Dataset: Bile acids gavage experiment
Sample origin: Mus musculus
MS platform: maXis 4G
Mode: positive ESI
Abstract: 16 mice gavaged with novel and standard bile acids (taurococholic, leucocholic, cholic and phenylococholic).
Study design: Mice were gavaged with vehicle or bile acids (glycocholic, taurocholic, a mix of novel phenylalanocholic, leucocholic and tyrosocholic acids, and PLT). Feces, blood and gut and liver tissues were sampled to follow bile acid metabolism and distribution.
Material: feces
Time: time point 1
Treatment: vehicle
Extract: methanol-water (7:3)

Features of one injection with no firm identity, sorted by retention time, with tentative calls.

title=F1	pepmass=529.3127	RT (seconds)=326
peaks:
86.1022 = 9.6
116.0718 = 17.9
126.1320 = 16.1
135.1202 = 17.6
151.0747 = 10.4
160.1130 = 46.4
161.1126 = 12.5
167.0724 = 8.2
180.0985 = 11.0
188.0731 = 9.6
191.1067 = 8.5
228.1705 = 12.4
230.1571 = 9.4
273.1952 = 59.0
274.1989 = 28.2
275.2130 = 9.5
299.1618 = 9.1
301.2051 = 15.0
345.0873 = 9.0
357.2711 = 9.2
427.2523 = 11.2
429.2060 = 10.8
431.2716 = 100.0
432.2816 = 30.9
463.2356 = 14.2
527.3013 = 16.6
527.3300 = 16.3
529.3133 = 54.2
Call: Low-mass fragments fit 160.1130 C11H14N+, 116.0718 C5H10NO2+.

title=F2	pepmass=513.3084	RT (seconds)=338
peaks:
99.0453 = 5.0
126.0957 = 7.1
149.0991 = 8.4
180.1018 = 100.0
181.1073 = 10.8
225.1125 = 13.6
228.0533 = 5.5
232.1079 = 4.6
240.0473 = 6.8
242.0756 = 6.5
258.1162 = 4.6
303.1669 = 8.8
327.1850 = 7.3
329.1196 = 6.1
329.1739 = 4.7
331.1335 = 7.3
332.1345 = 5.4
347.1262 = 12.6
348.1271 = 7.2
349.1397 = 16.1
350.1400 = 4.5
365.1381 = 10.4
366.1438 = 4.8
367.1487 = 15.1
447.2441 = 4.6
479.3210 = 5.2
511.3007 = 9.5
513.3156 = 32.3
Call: Best ion formula, uncertain: C33H41N2O3+. Estimated probability 0.56.
Peaks: 513.3156: precursor; 447.2441: C31H31N2O+ loss of C2H10O2; 331.1335: C22H19O3+ loss of C11H22N2; 329.1196: C22H17O3+ loss of C11H24N2; 327.1850: C23H23N2+ loss of C10H18O3; 180.1018: C10H14NO2+; 99.0453: C5H7O2+

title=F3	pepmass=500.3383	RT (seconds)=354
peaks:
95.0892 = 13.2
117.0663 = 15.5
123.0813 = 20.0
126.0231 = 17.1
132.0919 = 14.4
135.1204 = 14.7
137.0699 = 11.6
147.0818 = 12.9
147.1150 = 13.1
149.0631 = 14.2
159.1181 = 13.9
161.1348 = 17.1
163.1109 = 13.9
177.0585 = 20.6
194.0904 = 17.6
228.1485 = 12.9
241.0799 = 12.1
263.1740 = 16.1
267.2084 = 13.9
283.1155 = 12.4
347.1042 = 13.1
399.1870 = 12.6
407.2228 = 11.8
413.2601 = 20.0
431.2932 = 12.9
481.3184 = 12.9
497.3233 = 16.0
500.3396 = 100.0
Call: Best ion formula, uncertain: C27H50NO5S+.

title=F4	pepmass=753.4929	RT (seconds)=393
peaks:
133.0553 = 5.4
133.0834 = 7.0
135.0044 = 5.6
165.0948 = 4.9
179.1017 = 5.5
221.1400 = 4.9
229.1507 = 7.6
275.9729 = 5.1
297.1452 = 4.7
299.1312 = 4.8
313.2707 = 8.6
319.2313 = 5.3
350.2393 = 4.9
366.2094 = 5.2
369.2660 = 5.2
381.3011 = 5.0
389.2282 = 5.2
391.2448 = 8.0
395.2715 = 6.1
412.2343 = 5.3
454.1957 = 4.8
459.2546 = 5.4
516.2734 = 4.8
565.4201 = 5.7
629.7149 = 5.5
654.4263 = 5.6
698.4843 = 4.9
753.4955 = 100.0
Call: Best ion formula, uncertain: C36H74NaO14+. Another ion of the same compound would help confirm this.

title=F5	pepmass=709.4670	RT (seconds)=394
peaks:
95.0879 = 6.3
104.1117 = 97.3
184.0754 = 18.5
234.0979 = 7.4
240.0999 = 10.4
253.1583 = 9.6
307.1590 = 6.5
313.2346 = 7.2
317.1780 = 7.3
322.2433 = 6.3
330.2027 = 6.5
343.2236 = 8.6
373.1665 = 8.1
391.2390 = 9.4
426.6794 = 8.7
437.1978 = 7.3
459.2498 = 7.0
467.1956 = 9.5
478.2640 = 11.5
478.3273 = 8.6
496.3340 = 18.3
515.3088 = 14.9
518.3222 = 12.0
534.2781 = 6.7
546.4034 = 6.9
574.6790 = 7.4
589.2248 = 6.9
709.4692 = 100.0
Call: Composition C34H70NaO13+; not identified further. Another ion of the same compound would help confirm this.

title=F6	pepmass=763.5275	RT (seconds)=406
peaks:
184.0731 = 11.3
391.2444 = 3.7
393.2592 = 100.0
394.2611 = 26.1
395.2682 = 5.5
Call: Best ion formula, uncertain: C42H76NaO10+. Estimated probability 0.56.
Peaks: 184.0731: C9H12O4+•

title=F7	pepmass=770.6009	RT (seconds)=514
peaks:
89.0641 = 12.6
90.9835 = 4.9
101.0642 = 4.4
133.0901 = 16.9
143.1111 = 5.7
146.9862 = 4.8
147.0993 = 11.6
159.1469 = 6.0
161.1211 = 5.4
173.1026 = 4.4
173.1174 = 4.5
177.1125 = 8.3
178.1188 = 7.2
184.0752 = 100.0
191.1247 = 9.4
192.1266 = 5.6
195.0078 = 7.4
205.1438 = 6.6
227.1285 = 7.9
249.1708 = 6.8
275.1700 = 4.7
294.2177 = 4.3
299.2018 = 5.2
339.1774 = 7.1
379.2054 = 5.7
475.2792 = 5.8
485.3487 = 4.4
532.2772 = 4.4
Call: Likely the lipid PC O-36:3 (C44H84NO7P, [M+H]+). Estimated probability 0.74.
Peaks: 475.2792: C24H44O7P+; 299.2018: C20H27O2+; 294.2177: C14H33NO3P+; 227.1285: C12H19O4+; 205.1438: C10H21O4+; 184.0752: C12H10NO+; 173.1174: C9H17O3+

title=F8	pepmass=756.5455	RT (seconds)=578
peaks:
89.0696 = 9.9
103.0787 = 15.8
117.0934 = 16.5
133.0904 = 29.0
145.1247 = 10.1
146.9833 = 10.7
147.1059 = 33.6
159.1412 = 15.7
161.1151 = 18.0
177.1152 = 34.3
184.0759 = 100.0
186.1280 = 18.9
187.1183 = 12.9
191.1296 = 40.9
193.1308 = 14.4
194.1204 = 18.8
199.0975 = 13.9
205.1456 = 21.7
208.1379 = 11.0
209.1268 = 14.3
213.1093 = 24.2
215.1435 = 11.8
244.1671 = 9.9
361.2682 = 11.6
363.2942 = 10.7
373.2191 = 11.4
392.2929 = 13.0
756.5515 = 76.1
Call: Tentatively the lipid PC 34:3 (C42H78NO8P, [M+H]+). This scan alone may not settle the call. Estimated probability 0.62.
Peaks: 756.5515: precursor; 373.2191: C26H29O2+; 363.2942: C26H37N+•; 215.1435: C15H19O+; 205.1456: C13H19NO+•; 199.0975: C10H15O4+; 191.1296: C9H19O4+; 186.1280: C13H16N+; 184.0759: C12H10NO+; 177.1152: C11H15NO+•; 146.9833: C4H4O4P+
